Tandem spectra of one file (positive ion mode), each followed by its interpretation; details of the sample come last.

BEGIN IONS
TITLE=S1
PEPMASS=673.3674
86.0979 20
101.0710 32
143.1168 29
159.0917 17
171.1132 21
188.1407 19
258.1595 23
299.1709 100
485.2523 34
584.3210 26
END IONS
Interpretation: Likely formula C32H48N8O8 ([M+H]+, ion C32H49N8O8+). Estimated probability 0.90. Elutes at 3.7 min.
Chance of each structure for C32H48N8O8 [M+H]+: CC(C)CC(NC(=O)CN)C(=O)NC(CCC(N)=O)C(=O)NC(Cc1c[nH]c2ccccc12)C(=O)NC(C(=O)NC(C)C(=O)O)C(C)C (in silico): 0.10; something else: 0.90
Peak formulas, by exact mass: 258.1595 C15H20N3O+; 171.1132 C8H15N2O2+; 159.0917 C10H11N2+; 101.0710 C4H9N2O+

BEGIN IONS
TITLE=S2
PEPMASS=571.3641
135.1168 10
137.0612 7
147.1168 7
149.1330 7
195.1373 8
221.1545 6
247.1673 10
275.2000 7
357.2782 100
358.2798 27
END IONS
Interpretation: Ion formula probably C34H51O7+. Estimated probability 0.67. Elutes at 7.3 min.
Peak formulas, by exact mass: 357.2782 C24H37O2+; 275.2000 C18H27O2+; 221.1545 C14H21O2+; 195.1373 C12H19O2+; 149.1330 C11H17+; 147.1168 C11H15+; 135.1168 C10H15+

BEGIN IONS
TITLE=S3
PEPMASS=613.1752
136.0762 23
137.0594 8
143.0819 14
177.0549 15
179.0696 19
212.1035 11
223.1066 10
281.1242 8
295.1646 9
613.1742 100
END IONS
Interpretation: Ion formula probably C25H34NaO16+. Estimated probability 0.73. Elutes at 3.0 min.
Peak formulas, by exact mass: 613.1742 C25H34NaO16+ (precursor); 281.1242 C11H21O8+; 212.1035 C11H16O4+•; 179.0696 C10H11O3+; 177.0549 C10H9O3+; 137.0594 C8H9O2+

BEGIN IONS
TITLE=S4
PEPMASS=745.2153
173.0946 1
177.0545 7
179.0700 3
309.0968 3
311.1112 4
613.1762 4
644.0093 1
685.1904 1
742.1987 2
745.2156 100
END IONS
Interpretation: Ion formula probably C30H42NaO20+. Estimated probability 0.54. Elutes at 3.0 min.
Peak formulas, by exact mass: 311.1112 C13H20NaO7+; 309.0968 C15H17O7+; 179.0700 C10H11O3+; 177.0545 C10H9O3+; 173.0946 C10H14NaO+

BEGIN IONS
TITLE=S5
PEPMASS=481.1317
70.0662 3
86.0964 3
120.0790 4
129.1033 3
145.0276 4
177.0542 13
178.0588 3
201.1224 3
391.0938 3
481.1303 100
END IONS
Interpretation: By mass alone: 86.0964 C5H12N+. Elutes at 3.1 min.

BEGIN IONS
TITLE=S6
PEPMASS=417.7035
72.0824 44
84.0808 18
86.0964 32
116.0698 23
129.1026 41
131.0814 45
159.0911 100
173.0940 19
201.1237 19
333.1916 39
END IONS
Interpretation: By mass alone: 131.0814 C5H11N2O2+, 129.1026 C6H13N2O+, 86.0964 C5H12N+, 84.0808 C5H10N+. Elutes at 2.8 min.

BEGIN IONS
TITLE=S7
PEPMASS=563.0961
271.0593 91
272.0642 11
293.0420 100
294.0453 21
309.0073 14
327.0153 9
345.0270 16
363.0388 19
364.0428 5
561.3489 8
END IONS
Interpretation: The ion is C30H20NaO10+. Elutes at 4.5 min.

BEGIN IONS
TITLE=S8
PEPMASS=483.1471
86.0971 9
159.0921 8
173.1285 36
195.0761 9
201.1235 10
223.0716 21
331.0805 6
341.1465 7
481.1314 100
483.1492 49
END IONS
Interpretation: By mass alone: 173.1285 C8H17N2O2+, 159.0921 C10H11N2+. Elutes at 3.1 min.

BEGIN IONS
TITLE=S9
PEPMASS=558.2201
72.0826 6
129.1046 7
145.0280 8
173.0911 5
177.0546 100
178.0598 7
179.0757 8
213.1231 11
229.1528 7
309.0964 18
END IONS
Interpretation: No confident match or formula. Elutes at 3.1 min.

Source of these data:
Species: Acinonyx jubatus
MS platform: maXis
Extract: 50% methanol
Treatment: beef-only diet
Material: feces
Method: C18 UHPLC, maXis Q-TOF, positive mode
Project: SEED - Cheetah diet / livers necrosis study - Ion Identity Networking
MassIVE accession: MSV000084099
